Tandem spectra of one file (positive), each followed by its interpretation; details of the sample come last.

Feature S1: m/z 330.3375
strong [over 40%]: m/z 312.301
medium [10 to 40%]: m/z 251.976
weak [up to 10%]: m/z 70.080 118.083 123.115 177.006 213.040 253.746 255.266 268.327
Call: The ion is C20H44NO2+. tR 1001 s.

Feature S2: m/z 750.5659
strong [over 40%]: m/z 496.341 [C24H51NO7P+]
medium [10 to 40%]: m/z 183.979 478.347
weak [up to 10%]: m/z 497.100 691.447 732.627
Call: A weak lead: PC 32:0;O, C40H80NO9P, [M+H]+. A better scan would help confirm this. Estimated probability 0.54. tR 956 s.

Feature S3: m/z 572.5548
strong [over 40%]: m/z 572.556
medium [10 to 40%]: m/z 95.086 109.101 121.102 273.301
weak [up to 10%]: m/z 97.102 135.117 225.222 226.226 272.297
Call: By mass alone: 135.117 C10H15+, 121.102 C9H13+, 109.101 C8H13+, 97.102 C7H13+, 95.086 C7H11+. Formula: undetermined. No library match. tR 976 s.

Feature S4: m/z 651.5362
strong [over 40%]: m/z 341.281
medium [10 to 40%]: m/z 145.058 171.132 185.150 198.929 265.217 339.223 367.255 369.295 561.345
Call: Best ion formula, uncertain: C43H71O4+. Much of the strong signal is not assigned to this ion. tR 933 s.

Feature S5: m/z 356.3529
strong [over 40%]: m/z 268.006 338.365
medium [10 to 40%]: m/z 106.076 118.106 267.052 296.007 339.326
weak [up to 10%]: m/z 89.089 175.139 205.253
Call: The ion is C22H46NO2+. Much of the strong signal is not assigned to this ion. tR 951 s.

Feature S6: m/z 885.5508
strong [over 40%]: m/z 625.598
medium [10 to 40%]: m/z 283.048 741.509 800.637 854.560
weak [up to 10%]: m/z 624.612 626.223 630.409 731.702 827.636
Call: Best ion formula, uncertain: C47H82O13P+. A better scan would help confirm this. Much of the strong signal is not assigned to this ion. tR 932 s.

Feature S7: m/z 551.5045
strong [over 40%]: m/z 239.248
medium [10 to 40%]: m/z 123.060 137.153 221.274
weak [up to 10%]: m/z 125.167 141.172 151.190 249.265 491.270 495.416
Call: The ion is C35H67O4+. A better scan would help confirm this. Much of the strong signal is not assigned to this ion. tR 1006 s.

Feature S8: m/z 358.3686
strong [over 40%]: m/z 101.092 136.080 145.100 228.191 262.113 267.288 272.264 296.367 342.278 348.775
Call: Best ion formula, uncertain: C22H48NO2+. tR 963 s.

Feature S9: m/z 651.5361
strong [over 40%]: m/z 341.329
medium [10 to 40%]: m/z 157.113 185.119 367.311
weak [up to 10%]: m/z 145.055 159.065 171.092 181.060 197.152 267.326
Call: The ion is C43H71O4+. A better scan would help confirm this. Much of the strong signal is not assigned to this ion. tR 1011 s.

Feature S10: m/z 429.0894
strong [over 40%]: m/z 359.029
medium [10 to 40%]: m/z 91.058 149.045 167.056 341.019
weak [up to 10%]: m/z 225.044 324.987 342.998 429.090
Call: Reads as siloxane background ion. Estimated probability 0.95. tR 999 s.

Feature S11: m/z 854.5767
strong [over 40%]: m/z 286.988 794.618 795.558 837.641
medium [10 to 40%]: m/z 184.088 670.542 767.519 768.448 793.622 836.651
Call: Best ion formula, uncertain: C43H85NO13P+. A better scan would help confirm this. tR 1012 s.

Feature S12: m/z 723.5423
strong [over 40%]: m/z 664.480 665.187
medium [10 to 40%]: m/z 540.513 [C35H67NNaO+ (C4H10NO5P lost)]
weak [up to 10%]: m/z 706.467
Call: A weak lead: SM 34:2;O2, C39H77N2O6P, [M+Na]+. Estimated probability 0.52. tR 991 s.

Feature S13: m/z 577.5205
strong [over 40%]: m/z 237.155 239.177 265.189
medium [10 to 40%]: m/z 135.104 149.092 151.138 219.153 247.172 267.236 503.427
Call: The ion is C37H69O4+. A better scan would help confirm this. Much of the strong signal is not assigned to this ion. tR 935 s.

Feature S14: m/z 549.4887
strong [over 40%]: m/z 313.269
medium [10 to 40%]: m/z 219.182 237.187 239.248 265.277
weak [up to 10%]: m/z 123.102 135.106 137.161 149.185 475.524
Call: Best ion formula, uncertain: C35H65O4+. A better scan would help confirm this. Much of the strong signal is not assigned to this ion. tR 913 s.

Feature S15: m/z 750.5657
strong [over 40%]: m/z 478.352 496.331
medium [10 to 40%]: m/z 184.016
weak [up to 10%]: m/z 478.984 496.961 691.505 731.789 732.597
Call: Best ion formula, uncertain: C40H81NO9P+. A better scan would help confirm this. Much of the strong signal is not assigned to this ion. tR 921 s.

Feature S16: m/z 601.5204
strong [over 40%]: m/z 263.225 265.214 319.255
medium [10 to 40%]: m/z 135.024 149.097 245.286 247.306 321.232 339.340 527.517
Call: Best ion formula, uncertain: C39H69O4+. A better scan would help confirm this. Much of the strong signal is not assigned to this ion. tR 938 s.

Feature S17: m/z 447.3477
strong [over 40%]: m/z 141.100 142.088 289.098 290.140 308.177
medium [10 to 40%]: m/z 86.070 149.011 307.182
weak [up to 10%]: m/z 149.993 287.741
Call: Best ion formula, uncertain: C28H47O4+. A better scan would help confirm this. Much of the strong signal is not assigned to this ion. tR 935 s.

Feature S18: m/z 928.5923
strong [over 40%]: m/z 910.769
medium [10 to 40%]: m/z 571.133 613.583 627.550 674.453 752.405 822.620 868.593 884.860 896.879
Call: Best ion formula, uncertain: C49H87NO13P+. tR 1013 s.

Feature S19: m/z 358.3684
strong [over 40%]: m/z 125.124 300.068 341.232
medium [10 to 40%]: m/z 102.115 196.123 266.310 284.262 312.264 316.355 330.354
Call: Best ion formula, uncertain: C22H48NO2+. Much of the strong signal is not assigned to this ion. tR 999 s.

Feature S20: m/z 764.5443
strong [over 40%]: m/z 194.944 570.582 [C36H76NO3+ (C4H3O7P lost)] 592.546 [C34H75NO4P+ (C6H4O6 lost)]
weak [up to 10%]: m/z 176.951 448.364 493.244 522.286 569.711 591.694 610.563
Call: Best ion formula, uncertain: C40H79NO10P+. A better scan would help confirm this. Estimated probability 0.75. tR 973 s.

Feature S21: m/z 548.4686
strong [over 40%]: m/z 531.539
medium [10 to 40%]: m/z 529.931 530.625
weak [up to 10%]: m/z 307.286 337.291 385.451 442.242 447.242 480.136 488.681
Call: Best ion formula, uncertain: C34H62NO4+. A better scan would help confirm this. Much of the strong signal is not assigned to this ion. tR 940 s.

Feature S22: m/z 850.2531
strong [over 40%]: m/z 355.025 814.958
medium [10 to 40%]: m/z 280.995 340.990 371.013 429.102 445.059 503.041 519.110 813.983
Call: Reads as siloxane background ion. A better scan would help confirm this. Estimated probability 0.93. tR 947 s.

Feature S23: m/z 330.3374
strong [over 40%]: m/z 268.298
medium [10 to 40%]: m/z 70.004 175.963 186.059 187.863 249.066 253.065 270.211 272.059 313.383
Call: Best ion formula, uncertain: C20H44NO2+. Much of the strong signal is not assigned to this ion. tR 936 s.

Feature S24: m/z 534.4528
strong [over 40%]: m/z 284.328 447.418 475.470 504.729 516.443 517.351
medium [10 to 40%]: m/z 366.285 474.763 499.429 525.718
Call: Best ion formula, uncertain: C33H60NO4+. Much of the strong signal is not assigned to this ion. tR 923 s.

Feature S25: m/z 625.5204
strong [over 40%]: m/z 95.086 [C7H11+] 341.306 [C21H41O3+] 625.519 [C41H69O4+ precursor]
medium [10 to 40%]: m/z 91.054 [C7H7+] 93.070 [C7H9+] 105.070 [C8H9+] 109.101 [C8H13+] 119.086 [C9H11+] 131.086 [C10H11+] 159.117 [C12H15+]
Call: Best ion formula, uncertain: C41H69O4+. tR 959 s.

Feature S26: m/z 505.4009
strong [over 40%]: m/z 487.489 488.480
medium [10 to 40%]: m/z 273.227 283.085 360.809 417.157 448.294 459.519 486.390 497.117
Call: Best ion formula, uncertain: C30H53N2O4+. A better scan would help confirm this. Much of the strong signal is not assigned to this ion. tR 978 s.

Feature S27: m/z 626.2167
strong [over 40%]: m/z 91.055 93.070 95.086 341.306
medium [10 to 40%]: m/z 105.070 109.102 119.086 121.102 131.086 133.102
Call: By mass alone: 133.102 C10H13+, 131.086 C10H11+, 121.102 C9H13+, 119.086 C9H11+, 109.102 C8H13+, 105.070 C8H9+, 95.086 C7H11+, 93.070 C7H9+, 91.055 C7H7+. Formula: undetermined. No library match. tR 967 s.

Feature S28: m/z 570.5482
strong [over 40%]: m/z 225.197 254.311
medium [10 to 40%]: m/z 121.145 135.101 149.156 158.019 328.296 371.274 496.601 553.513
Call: Best ion formula, uncertain: C35H72NO4+. A better scan would help confirm this. Much of the strong signal is not assigned to this ion. tR 989 s.

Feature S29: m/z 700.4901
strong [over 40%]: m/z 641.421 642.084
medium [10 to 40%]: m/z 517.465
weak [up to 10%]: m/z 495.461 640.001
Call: Best ion formula, uncertain: C36H72NNaO8P+. A better scan would help confirm this. tR 966 s.

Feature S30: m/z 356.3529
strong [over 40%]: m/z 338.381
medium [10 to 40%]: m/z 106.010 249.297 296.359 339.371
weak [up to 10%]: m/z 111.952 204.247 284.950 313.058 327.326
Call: The ion is C22H46NO2+. Much of the strong signal is not assigned to this ion. tR 988 s.

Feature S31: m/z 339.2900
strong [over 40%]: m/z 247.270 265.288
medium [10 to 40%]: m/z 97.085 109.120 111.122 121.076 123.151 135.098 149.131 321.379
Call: The ion is C21H39O3+. A better scan would help confirm this. Much of the strong signal is not assigned to this ion. tR 964 s.

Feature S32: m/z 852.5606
strong [over 40%]: m/z 283.016 [C15H8O4P+]
medium [10 to 40%]: m/z 570.606 592.583 [C42H74N+]
weak [up to 10%]: m/z 265.011 355.053 357.123 569.818 581.345 610.517 [C33H73NO6P+] 817.117
Call: Best ion formula, uncertain: C43H83NO13P+. A better scan would help confirm this. Estimated probability 0.76. tR 954 s.

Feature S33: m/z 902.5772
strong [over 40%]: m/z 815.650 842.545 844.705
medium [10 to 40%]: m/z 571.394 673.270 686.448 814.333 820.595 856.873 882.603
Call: Best ion formula, uncertain: C47H85NO13P+. A better scan would help confirm this. Much of the strong signal is not assigned to this ion. tR 918 s.

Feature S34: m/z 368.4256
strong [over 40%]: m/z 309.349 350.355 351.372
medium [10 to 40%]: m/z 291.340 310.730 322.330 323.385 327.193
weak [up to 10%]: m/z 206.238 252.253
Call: Best ion formula, uncertain: C25H54N+. tR 923 s.

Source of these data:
Organism: Homo sapiens
Acquired on: LTQ Orbitrap Velos
Sample metadata: material: cells; strain: HEK293T; time: 48 h; treatment: viral protein NSP1 plasmid
Title: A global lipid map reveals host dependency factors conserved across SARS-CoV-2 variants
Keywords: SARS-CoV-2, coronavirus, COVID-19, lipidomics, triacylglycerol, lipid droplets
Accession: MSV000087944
